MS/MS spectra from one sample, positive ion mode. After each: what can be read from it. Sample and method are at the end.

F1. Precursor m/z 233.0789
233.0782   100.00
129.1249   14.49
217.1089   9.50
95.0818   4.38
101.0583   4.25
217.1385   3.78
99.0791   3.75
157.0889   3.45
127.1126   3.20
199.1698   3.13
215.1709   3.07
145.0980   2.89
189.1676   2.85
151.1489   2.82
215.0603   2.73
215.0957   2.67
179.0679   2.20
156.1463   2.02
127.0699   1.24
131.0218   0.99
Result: No confident formula. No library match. It comes off at 5.2 min.

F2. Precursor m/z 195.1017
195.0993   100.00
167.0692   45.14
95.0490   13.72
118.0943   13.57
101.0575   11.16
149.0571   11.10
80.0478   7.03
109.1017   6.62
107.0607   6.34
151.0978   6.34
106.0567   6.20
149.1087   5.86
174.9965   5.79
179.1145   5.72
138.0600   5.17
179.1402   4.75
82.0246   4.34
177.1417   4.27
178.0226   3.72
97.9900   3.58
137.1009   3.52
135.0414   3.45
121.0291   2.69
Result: Precursor loses C3H2O3 to 109.1017. Fragments with one fitting formula: 109.1017 C8H13+. No confident formula. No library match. It comes off at 5.3 min.

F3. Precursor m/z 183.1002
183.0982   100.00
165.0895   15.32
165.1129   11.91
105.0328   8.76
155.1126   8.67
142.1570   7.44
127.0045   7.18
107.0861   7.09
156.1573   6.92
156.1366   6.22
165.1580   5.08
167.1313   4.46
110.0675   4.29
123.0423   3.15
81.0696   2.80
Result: Precursor loses H2O to 165.0895. Fragments with one fitting formula: 107.0861 C8H11+, 81.0696 C6H9+. No confident formula. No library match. It comes off at 5.4 min.

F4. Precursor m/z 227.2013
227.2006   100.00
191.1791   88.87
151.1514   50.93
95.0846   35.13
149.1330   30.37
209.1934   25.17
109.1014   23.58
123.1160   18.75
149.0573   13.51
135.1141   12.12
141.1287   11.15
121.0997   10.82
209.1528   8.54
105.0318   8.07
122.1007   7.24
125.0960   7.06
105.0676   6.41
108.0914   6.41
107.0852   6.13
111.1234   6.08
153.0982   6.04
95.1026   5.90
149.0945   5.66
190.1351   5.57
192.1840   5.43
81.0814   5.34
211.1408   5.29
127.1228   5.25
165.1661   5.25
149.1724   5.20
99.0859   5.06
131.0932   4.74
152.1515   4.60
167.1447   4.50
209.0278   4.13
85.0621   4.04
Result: Ion C14H27O2+, likely [M+H]+ of C14H26O2; structure open. This scan alone may not settle the call. It comes off at 5.4 min.
Chance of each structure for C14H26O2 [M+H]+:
- gamma-Tetradecalactone, CCCCCCCCCCC1CCC(=O)O1, p=0.16
- none of these, p=0.84
Peaks:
- m/z 95.0846 C7H11+ (C7H16O2 lost)
- m/z 107.0852 C8H11+ (C6H16O2 lost)
- m/z 109.1014 C8H13+ (C6H14O2 lost)
- m/z 123.1160 C9H15+ (C5H12O2 lost)
- m/z 125.0960 C8H13O+ (C6H14O lost)
- m/z 149.1330 C11H17+ (C3H10O2 lost)
- m/z 191.1791 C14H23+ (2 H2O lost)
- m/z 227.2006 C14H27O2+ precursor

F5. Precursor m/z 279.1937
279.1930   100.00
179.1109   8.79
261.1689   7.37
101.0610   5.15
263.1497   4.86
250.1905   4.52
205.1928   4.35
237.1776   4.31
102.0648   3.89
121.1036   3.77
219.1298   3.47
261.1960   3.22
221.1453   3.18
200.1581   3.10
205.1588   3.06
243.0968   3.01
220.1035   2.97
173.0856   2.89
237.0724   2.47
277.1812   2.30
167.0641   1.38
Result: Ion formula C15H28NaO3+; adduct and structure open. This ion alone may not settle the call. It comes off at 5.4 min.

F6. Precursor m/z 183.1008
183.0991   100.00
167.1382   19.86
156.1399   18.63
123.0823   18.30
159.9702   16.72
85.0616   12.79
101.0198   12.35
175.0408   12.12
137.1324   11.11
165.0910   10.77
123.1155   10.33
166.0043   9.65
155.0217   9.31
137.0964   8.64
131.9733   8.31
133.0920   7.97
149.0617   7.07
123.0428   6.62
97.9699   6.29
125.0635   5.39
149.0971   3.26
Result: Precursor loses H2O to 165.0910, CH2O2 to 137.0964. Fragments with one fitting formula: 149.0971 C10H13O+. No confident formula. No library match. It comes off at 5.4 min.

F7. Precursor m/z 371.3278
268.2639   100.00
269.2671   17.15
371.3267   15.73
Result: Tentative composition C21H43N2O3+. It comes off at 5.5 min.
Peaks:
- m/z 268.2639 C17H34NO+ (C4H9NO2 lost)
- m/z 371.3267 C21H43N2O3+ precursor

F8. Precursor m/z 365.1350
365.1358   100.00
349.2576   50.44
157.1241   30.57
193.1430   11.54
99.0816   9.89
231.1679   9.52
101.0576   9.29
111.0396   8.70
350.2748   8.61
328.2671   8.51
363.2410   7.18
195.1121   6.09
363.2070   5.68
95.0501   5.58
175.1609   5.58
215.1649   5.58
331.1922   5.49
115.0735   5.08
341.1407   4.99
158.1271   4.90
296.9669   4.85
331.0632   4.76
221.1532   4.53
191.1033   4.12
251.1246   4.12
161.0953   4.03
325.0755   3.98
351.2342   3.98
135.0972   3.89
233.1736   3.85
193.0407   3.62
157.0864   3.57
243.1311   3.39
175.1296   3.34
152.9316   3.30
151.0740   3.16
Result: Fragments with one fitting formula: 157.0864 C8H13O3+, 95.0501 C6H7O+. No confident formula. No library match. It comes off at 5.6 min.

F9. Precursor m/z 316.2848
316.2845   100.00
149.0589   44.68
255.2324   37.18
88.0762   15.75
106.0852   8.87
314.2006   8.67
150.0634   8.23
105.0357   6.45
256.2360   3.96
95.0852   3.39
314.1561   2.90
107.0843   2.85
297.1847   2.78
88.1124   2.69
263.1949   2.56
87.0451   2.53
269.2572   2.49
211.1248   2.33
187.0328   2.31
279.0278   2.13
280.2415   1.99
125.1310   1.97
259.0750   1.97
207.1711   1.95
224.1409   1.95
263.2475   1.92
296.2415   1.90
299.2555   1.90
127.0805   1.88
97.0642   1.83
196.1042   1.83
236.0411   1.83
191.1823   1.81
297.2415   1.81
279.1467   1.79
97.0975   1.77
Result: Ion formula C18H38NO3+; adduct and structure open. It comes off at 5.7 min.

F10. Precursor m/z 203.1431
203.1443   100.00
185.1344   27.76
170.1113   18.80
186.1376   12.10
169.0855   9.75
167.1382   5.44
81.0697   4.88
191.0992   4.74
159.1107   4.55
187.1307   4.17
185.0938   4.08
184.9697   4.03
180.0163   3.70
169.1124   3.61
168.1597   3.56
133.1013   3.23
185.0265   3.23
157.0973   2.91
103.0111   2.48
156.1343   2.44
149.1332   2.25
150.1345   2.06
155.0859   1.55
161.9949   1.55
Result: Tentative composition C14H19O+. This spectrum alone may not be enough to confirm it. It comes off at 5.7 min.

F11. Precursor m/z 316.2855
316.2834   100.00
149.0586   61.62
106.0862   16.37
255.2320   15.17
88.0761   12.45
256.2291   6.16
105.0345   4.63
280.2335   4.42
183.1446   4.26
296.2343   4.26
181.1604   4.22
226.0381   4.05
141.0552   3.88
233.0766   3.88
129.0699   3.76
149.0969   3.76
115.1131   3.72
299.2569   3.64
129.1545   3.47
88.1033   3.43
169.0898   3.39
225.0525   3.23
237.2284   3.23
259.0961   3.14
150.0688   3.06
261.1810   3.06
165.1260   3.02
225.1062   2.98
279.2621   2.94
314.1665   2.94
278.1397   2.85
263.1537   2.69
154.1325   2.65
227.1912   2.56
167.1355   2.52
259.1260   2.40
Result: Tentative composition C18H38NO3+. It comes off at 5.7 min.

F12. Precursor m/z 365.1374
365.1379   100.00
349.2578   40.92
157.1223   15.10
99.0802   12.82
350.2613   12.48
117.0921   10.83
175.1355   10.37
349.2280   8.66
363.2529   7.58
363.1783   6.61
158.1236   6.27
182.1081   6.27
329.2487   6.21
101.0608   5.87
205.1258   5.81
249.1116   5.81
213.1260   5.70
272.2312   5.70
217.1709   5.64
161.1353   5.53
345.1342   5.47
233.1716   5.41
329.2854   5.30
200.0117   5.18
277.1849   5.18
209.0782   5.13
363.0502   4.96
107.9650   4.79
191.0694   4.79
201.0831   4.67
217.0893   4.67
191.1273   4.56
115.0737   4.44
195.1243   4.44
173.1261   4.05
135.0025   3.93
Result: Fragments with one fitting formula: 117.0921 C6H13O2+, 101.0608 C5H9O2+. No confident formula. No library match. It comes off at 5.7 min.

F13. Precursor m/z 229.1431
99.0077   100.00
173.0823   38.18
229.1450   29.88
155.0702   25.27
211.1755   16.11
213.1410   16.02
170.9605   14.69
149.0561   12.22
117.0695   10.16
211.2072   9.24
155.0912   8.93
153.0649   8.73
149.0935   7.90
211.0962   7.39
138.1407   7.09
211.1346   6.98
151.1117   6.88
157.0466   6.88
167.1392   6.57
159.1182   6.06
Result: Ion C12H21O4+, likely [M+H]+ of C12H20O4; structure open. It comes off at 5.8 min.
Chance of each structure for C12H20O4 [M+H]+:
- Dibutyl maleate, CCCCOC(=O)C=CC(=O)OCCCC, p=0.44
- none of these, p=0.56
Peaks:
- m/z 99.0077 C4H3O3+ (C8H18O lost)
- m/z 117.0695 C9H9+ (C3H12O4 lost)
- m/z 151.1117 C10H15O+ (C2H6O3 lost)
- m/z 155.0702 C8H11O3+ (C4H10O lost)
- m/z 229.1450 C12H21O4+ precursor

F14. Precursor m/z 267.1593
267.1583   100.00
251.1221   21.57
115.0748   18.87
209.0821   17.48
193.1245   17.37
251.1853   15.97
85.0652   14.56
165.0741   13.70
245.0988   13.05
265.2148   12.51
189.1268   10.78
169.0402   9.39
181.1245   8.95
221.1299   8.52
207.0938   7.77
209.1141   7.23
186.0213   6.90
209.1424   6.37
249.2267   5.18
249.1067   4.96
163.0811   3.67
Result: Tentative composition C15H23O4+. This scan alone may not settle the call. It comes off at 5.8 min.

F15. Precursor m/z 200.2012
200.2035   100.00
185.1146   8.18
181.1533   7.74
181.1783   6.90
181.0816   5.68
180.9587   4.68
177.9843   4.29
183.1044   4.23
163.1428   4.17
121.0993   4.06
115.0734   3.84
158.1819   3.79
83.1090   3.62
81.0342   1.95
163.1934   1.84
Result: No confident formula. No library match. It comes off at 5.9 min.

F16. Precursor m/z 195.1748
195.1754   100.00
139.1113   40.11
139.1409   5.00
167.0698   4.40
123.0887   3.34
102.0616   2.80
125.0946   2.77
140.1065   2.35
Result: Tentative composition C13H23O+. It comes off at 5.9 min.
Peaks:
- m/z 139.1113 C9H15O+ (C4H8 lost)
- m/z 195.1754 C13H23O+ precursor

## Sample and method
Mass spectrometer: maXis
Study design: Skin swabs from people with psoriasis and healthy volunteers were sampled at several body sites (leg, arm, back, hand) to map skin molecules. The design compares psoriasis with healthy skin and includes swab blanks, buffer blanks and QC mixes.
Sample: run type: blank
Study: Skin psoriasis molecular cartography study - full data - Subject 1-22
